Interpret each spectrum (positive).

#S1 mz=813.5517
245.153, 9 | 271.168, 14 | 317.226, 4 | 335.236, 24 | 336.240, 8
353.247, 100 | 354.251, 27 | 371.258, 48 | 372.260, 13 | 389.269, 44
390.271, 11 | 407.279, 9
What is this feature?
Best ion formula, uncertain: C48H77O10+. This ion alone may not settle the call. It comes off at 294 s.

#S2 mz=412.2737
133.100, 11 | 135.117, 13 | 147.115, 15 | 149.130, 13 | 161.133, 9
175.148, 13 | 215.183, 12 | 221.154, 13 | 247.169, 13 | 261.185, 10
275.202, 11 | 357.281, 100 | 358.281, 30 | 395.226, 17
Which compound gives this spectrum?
Fragments with one fitting formula: 135.117 C10H15+. It comes off at 361 s.

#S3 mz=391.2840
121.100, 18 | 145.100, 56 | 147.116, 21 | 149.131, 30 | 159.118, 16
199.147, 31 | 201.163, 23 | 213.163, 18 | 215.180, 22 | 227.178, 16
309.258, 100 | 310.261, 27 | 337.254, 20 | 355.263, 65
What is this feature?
Tentatively 12-Ketolithocholic acid, CC(CCC(=O)O)C1CCC2C3CCC4CC(O)CCC4(C)C3CC(=O)C12C (C24H38O4, [M+H]+). It comes off at 341 s.

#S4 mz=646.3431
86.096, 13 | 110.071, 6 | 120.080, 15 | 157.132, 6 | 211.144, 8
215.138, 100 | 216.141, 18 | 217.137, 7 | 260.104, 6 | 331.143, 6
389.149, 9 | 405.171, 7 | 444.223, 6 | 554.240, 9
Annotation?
Fragments with one fitting formula: 86.096 C5H12N+. It comes off at 282 s.

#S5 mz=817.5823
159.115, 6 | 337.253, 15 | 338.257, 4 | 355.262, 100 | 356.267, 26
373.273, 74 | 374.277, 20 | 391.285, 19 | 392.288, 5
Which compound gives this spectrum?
Ion formula C48H81O10+; adduct and structure open. A better scan would help confirm this. It comes off at 299 s.

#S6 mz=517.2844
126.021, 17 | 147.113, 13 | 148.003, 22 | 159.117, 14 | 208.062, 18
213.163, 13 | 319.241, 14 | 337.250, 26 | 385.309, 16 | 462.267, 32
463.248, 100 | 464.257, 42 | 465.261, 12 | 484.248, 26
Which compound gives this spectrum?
Not annotated. It comes off at 286 s.

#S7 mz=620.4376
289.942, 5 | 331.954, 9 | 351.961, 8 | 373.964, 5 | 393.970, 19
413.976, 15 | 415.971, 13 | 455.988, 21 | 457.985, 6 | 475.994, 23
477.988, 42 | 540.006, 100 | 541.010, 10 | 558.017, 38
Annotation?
Best ion formula, uncertain: C32H62NO10+. This spectrum alone may not be enough to confirm it. Some main peaks are unassigned, so the spectrum may be mixed. It comes off at 405 s.

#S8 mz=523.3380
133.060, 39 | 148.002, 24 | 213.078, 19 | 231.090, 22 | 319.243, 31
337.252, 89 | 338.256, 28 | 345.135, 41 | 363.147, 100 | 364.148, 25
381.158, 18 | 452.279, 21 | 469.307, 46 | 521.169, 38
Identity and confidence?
Ion formula C28H47N2O7+; adduct and structure open. It comes off at 273 s.

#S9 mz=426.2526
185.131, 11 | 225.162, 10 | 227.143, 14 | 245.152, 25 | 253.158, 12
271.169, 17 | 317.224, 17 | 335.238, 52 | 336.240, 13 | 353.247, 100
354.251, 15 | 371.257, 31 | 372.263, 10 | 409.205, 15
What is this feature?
Not annotated. It comes off at 294 s.

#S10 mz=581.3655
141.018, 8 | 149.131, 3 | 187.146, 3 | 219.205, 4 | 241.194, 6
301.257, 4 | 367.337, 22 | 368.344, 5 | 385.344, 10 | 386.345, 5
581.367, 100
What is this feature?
Fragments with one fitting formula: 149.131 C11H17+, 141.018 C6H5O4+. It comes off at 405 s.

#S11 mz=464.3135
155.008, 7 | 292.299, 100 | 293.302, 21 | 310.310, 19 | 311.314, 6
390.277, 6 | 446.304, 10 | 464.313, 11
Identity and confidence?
Tentatively the lipid LPE O-18:2 (C23H46NO6P, [M+H]+). A better scan would help confirm this. Estimated probability 0.52. It comes off at 408 s.
Fragment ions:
292.299 C20H38N+
464.313 C23H47NO6P+ (precursor)

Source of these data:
Organism: Mus musculus
MS platform: impact
Run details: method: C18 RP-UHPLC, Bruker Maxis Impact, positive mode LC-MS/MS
